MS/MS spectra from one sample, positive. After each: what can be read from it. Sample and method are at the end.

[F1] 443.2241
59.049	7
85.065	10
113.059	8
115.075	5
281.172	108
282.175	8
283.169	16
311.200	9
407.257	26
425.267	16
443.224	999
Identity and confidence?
Neutral losses: C6H10O5 to 281.172. Small ions: 113.059 C6H9O2+, 85.065 C5H9O+, 59.049 C3H7O+. No confident formula. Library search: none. RT 4.4 min.

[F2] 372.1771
74.096	47	C4H12N+
101.060	46	C5H9O2+
129.054	59	C6H9O3+
147.065	78	C6H11O4+
342.167	621	C18H25NNaO4+
343.170	69
354.167	999	C19H25NNaO4+
355.170	126
372.176	671	C19H27NNaO5+ precursor
Best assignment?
Best ion formula, uncertain: C19H27NNaO5+. RT 4.5 min.

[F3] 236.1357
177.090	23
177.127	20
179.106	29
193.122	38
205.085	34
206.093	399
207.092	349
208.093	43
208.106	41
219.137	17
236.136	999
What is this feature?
Best ion formula, uncertain: C14H19O3+. The selected precursor is its M+1 isotope peak. RT 4.5 min.

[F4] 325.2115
55.054	83	C4H7+
59.049	514	C3H7O+
62.060	118	C2H8NO+
67.054	49	C5H7+
74.096	100	C4H12N+
81.070	118	C6H9+
93.070	83	C7H9+
95.085	100	C7H11+
99.080	52	C6H11O+
105.070	51	C8H9+
107.085	65	C8H11+
109.101	45	C8H13+
115.075	999	C6H11O2+
116.078	41
119.085	59	C9H11+
120.081	68	C8H10N+
121.101	81	C9H13+
133.101	79	C10H13+
135.080	44	C9H11O+
135.117	44	C10H15+
136.075	42	C8H10NO+
145.101	44	C11H13+
147.116	58	C11H15+
149.132	134	C11H17+
159.116	41	C12H15+
161.080	417	C7H13O4+
164.070	933	C9H10NO2+
165.074	52
173.059	62	C11H9O2+
248.128	361	C14H18NO3+
262.143	967	C15H20NO3+
263.147	97
280.154	516	C15H22NO4+
281.157	50
Identity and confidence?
Best ion formula, uncertain: C17H29N2O4+. This ion alone may not settle the call. RT 4.5 min.

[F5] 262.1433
81.070	14	C6H9+
95.085	17	C7H11+
124.039	36	C6H6NO2+
138.055	13	C7H8NO2+
146.060	41	C9H8NO+
147.044	17	C9H7O2+
147.117	12	C11H15+
166.086	13	C9H12NO2+
178.086	272	C10H12NO2+
179.070	55	C10H11O3+
179.089	16
188.106	52	C12H14NO+
203.130	54	C13H17NO+•
216.018	30
217.086	18	C13H13O3+
218.089	12
233.079	20
233.103	19
234.085	13
262.142	999	C15H20NO3+ precursor
Annotation?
Best ion formula, uncertain: C15H20NO3+. RT 4.5 min.

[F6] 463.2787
72.081	89	C4H10N+
86.096	99	C5H12N+
205.085	999	C12H13O3+
206.089	64
232.133	82	C14H18NO2+
233.117	964	C14H17O3+
234.120	72
276.195	42	C17H26NO2+
391.221	40	C21H31N2O5+
421.268	59	C23H37N2O5+
445.267	271	C25H37N2O5+
463.279	771	C25H39N2O6+ precursor
Best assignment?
Best ion formula, uncertain: C25H39N2O6+. RT 4.6 min.

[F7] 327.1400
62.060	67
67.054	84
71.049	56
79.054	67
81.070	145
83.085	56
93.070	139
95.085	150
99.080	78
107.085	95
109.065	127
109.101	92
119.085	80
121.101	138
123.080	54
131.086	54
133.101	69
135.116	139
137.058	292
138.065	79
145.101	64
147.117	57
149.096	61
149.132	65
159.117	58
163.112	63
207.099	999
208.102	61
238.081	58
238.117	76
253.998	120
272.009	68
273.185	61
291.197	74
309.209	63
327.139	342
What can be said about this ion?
Small ions: 159.117 C12H15+, 149.132 C11H17+, 149.096 C10H13O+, 147.117 C11H15+, 145.101 C11H13+, 135.116 C10H15+, 133.101 C10H13+, 131.086 C10H11+, 123.080 C8H11O+, 121.101 C9H13+, 119.085 C9H11+, 109.101 C8H13+, 109.065 C7H9O+, 107.085 C8H11+, 99.080 C6H11O+, 95.085 C7H11+, 93.070 C7H9+, 83.085 C6H11+, 81.070 C6H9+, 79.054 C6H7+, 71.049 C4H7O+, 67.054 C5H7+, 62.060 C2H8NO+. Tentative formulas, best first: C14H24NaO7+ (80% of fragment height). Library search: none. RT 4.7 min.

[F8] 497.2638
59.049	46	C3H7O+
72.081	94	C4H10N+
115.075	46	C6H11O2+
120.080	100	C8H10N+
166.086	52	C9H12NO2+
205.085	999	C12H13O3+
206.089	60
232.133	69	C14H18NO2+
233.117	980	C14H17O3+
234.120	68
244.169	42	C16H22NO+
262.180	50	C16H24NO2+
265.154	41	C14H21N2O3+
352.175	50	C18H26NO6+
449.082	44
455.252	55	C26H35N2O5+
479.253	246	C28H35N2O5+
480.255	42
497.264	845	C28H37N2O6+ precursor
Best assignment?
Best ion formula, uncertain: C28H37N2O6+. RT 4.7 min.

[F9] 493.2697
57.070	47	C4H9+
69.070	35	C5H9+
71.049	38	C4H7O+
120.080	108	C8H10N+
146.060	61	C9H8NO+
166.086	52	C9H12NO2+
203.094	62
204.101	491	C12H14NO2+
205.105	35
232.133	645	C14H18NO2+
233.136	59
282.184	32	C19H24NO+
310.179	35	C20H24NO2+
338.174	41	C21H24NO3+
346.161	45
348.225	29
464.231	29
465.237	206	C27H33N2O5+
466.240	32
493.269	999	C29H37N2O5+ precursor
Best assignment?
C29H37N2O5+; most likely C29H36N2O5 as [M+H]+. No structure assigned. RT 4.8 min.

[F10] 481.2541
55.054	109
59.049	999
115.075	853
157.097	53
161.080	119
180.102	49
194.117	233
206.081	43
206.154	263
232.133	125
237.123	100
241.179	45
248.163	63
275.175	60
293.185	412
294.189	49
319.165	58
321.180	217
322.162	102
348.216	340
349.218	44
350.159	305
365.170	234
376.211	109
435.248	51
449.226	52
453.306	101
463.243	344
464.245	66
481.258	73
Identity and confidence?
Neutral losses: H2O to 463.243. Tentative formulas, best first: C24H37N2O8+ (94% of fragment height). The first would be C24H36N2O8 as [M+H]+. Assuming C24H37N2O8+: peaks explained: 463.243 C24H35N2O7+, 449.226 C23H33N2O7+, 435.248 C23H35N2O6+, 376.211 C21H30NO5+, 365.170 C18H25N2O6+, 350.159 C18H24NO6+, 348.216 C20H30NO4+, 321.180 C17H25N2O4+, 319.165 C17H23N2O4+, 293.185 C16H25N2O3+, 275.175 C16H23N2O2+, 248.163 C15H22NO2+, 241.179 C14H25O3+, 237.123 C12H17N2O3+, 232.133 C14H18NO2+, 206.154 C13H20NO+, 206.081 C11H12NO3+, 194.117 C11H16NO2+, 180.102 C10H14NO2+, 161.080 C7H13O4+, 157.097 C7H13N2O2+, 115.075 C6H11O2+, 59.049 C3H7O+, 55.054 C4H7+. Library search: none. RT 4.9 min.

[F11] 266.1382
57.070	999	C4H9+
59.049	77	C3H7O+
69.070	47	C5H9+
81.070	58	C6H9+
83.049	289	C5H7O+
85.065	101	C5H9O+
87.080	116	C5H11O+
93.070	48	C7H9+
95.085	74	C7H11+
107.085	50	C8H11+
109.101	43	C8H13+
121.101	43	C9H13+
123.080	69	C8H11O+
139.039	296	C7H7O3+
139.075	52	C8H11O2+
151.039	107	C8H7O3+
151.075	80	C9H11O2+
154.086	483	C8H12NO2+
165.054	40	C9H9O3+
168.078	137	C9H12O3+•
179.070	60	C10H11O3+
183.065	51	C9H11O4+
197.081	230	C10H13O4+
203.106	139	C13H15O2+
207.101	57	C12H15O3+
207.137	45	C13H19O2+
211.096	69	C11H15O4+
221.116	49	C13H17O3+
234.148	200
247.096	64
What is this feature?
Best ion formula, uncertain: C14H20NO4+. RT 5.0 min.

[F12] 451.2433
55.054	125	C4H7+
57.070	152	C4H9+
59.049	999	C3H7O+
69.070	62	C5H9+
70.065	161	C4H8N+
81.070	63	C6H9+
95.085	77	C7H11+
100.112	579	C6H14N+
109.101	59	C8H13+
115.075	938	C6H11O2+
121.101	61	C9H13+
161.080	119	C7H13O4+
162.127	66	C11H16N+
184.133	247	C10H18NO2+
190.122	71	C12H16NO+
192.138	399	C12H18NO+
208.133	63	C12H18NO2+
212.128	329	C11H18NO3+
218.117	206	C13H16NO2+
220.133	81	C13H18NO2+
245.165	66	C15H21N2O+
263.175	689	C15H23N2O2+
276.195	353	C17H26NO2+
291.169	83	C16H23N2O3+
292.154	64	C16H22NO4+
302.174	61	C18H24NO3+
306.169	72	C17H24NO4+
307.165	77	C16H23N2O4+
334.200	812	C19H28NO4+
335.159	352	C17H23N2O5+
335.203	121
362.195	353	C20H28NO5+
379.221	82	C20H31N2O5+
419.217	112	C22H31N2O6+
433.232	305	C23H33N2O6+
451.238	342	C23H35N2O7+ precursor
Identity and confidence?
Best ion formula, uncertain: C23H35N2O7+. RT 5.0 min.

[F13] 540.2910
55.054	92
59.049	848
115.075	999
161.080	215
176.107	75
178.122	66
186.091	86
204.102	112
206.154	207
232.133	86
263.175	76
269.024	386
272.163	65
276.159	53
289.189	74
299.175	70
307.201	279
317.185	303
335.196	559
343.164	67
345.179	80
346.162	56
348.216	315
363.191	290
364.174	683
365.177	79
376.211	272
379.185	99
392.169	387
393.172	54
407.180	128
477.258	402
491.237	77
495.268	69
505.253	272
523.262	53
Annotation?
Neutral losses: H2O + NH3 to 505.253. Tentative formulas, best first: C26H42N3O9+ (94% of fragment height). Assuming C26H42N3O9+: peaks explained: 523.262 C26H39N2O9+, 505.253 C26H37N2O8+, 495.268 C25H39N2O8+, 491.237 C25H35N2O8+, 477.258 C25H37N2O7+, 407.180 C20H27N2O7+, 392.169 C20H26NO7+, 379.185 C19H27N2O6+, 376.211 C21H30NO5+, 364.174 C19H26NO6+, 363.191 C19H27N2O5+, 348.216 C20H30NO4+, 345.179 C19H25N2O4+, 335.196 C18H27N2O4+, 317.185 C18H25N2O3+, 307.201 C17H27N2O3+, 299.175 C18H23N2O2+, 276.159 C16H22NO3+, 272.163 C17H22NO2+, 263.175 C15H23N2O2+, 232.133 C14H18NO2+, 206.154 C13H20NO+, 204.102 C12H14NO2+, 186.091 C12H12NO+, 178.122 C11H16NO+, 176.107 C11H14NO+, 161.080 C7H13O4+, 115.075 C6H11O2+, 59.049 C3H7O+, 55.054 C4H7+. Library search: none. RT 5.0 min.

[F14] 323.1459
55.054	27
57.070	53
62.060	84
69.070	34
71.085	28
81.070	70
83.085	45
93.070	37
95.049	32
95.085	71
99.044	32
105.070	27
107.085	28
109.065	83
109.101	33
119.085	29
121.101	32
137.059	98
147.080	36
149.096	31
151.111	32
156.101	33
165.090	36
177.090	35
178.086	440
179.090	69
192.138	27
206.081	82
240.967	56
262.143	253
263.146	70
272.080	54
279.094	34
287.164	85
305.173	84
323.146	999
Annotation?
Best ion formula, uncertain: C15H24NaO6+. This ion alone may not settle the call. RT 5.0 min.

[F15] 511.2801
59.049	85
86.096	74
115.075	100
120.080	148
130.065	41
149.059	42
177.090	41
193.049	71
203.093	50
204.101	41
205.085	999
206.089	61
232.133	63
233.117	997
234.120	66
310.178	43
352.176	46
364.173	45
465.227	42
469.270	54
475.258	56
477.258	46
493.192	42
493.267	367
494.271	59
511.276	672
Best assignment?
Small ions: 120.080 C8H10N+, 115.075 C6H11O2+, 86.096 C5H12N+, 59.049 C3H7O+. No confident formula. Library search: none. RT 5.0 min.

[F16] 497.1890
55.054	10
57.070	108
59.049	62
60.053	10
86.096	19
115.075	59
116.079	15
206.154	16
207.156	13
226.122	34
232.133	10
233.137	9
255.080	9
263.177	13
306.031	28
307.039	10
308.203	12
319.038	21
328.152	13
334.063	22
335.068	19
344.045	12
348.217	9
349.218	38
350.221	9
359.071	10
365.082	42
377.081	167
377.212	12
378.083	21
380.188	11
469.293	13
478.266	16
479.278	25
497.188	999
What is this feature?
Best ion formula, uncertain: C24H30N2NaO8+. This ion alone may not settle the call. RT 5.1 min.

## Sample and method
Source: Alternaria
Instrument: Q Exactive
Run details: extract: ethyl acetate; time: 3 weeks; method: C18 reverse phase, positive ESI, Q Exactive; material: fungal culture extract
Study: Chemical and Genetic Fungal Diversity
Tags: LCMS, ALTERNARIA
MassIVE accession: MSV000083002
